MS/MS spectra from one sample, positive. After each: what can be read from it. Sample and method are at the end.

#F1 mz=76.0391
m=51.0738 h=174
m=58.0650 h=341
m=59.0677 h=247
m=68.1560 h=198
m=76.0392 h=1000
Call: Tentative composition C2H6NO2+. It comes off at 615 s. Collision energy 50.

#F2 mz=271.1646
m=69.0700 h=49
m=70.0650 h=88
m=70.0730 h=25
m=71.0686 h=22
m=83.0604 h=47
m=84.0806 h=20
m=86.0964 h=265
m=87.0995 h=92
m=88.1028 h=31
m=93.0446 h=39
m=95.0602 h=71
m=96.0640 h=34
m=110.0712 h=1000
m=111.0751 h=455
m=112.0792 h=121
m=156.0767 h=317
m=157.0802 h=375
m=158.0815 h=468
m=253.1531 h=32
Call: Low-mass fragments fit 158.0815 C7H12NO3+, 110.0712 C5H8N3+, 95.0602 C5H7N2+, 86.0964 C5H12N+, 70.0650 C4H8N+. Commonly read as 110.0712 (histidine immonium), 86.0964 (leucine or isoleucine immonium), though other structures fit. The spectrum may be mixed. It comes off at 617 s. Collision energy 50.

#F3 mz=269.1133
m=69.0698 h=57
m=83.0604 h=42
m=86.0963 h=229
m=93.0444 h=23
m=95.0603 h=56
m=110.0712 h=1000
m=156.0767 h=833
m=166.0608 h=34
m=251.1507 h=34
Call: Low-mass fragments fit 110.0712 C5H8N3+, 95.0603 C5H7N2+, 86.0963 C5H12N+, 69.0698 C5H9+. Commonly read as 110.0712 (histidine immonium), 86.0963 (leucine or isoleucine immonium), though other structures fit. The spectrum may be mixed. It comes off at 617 s. Collision energy 50.

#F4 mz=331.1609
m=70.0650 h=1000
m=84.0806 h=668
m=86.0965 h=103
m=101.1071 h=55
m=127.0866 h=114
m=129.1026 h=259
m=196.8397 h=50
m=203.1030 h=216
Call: C13H23N4O6+; most likely C13H22N4O6 as [M+H]+. No structure assigned. Class: Polypeptides. (p = 0.87). It comes off at 617 s. Collision energy 50.

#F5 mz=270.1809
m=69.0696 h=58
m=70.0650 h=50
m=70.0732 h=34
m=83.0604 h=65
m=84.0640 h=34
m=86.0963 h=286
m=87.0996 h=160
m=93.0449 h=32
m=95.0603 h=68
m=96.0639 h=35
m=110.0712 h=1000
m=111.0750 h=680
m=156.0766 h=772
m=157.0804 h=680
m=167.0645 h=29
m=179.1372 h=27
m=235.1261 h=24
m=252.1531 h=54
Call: Composition C13H24N3O3+; not identified further. Class: Carboxylic acids and derivatives. A better scan would help confirm this. (p = 0.92) The spectrum may be mixed. It comes off at 617 s. Collision energy 50.

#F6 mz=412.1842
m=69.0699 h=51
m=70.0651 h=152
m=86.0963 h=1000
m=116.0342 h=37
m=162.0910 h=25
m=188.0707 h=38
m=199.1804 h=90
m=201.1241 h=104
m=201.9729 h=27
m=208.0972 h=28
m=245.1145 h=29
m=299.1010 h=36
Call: Tentative composition C15H31N3O8P+. (p = 0.68). It comes off at 618 s. Collision energy 50.

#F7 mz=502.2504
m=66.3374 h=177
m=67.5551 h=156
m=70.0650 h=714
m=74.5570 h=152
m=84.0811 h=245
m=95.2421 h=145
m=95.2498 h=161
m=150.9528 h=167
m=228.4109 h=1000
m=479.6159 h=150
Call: Composition C21H36N5O9+; not identified further. A better scan would help confirm this. Some main peaks are unassigned, so the spectrum may be mixed. It comes off at 618 s. Collision energy 50.

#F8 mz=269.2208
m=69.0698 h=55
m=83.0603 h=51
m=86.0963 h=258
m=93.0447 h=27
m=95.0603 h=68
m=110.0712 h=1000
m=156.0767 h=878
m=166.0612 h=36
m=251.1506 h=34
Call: Low-mass fragments fit 95.0603 C5H7N2+, 86.0963 C5H12N+, 83.0603 C4H7N2+, 69.0698 C5H9+. Commonly read as 86.0963 (leucine or isoleucine immonium), though other structures fit. The spectrum may be mixed. It comes off at 618 s. Collision energy 50.

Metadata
Organism: Escherichia coli
Mass spectrometer: Thermo Orbitrap Exploris 240
Strain: clinical isolate
Material: culture supernatant
Time: 4 h
Treatment: untreated growth control
Dataset: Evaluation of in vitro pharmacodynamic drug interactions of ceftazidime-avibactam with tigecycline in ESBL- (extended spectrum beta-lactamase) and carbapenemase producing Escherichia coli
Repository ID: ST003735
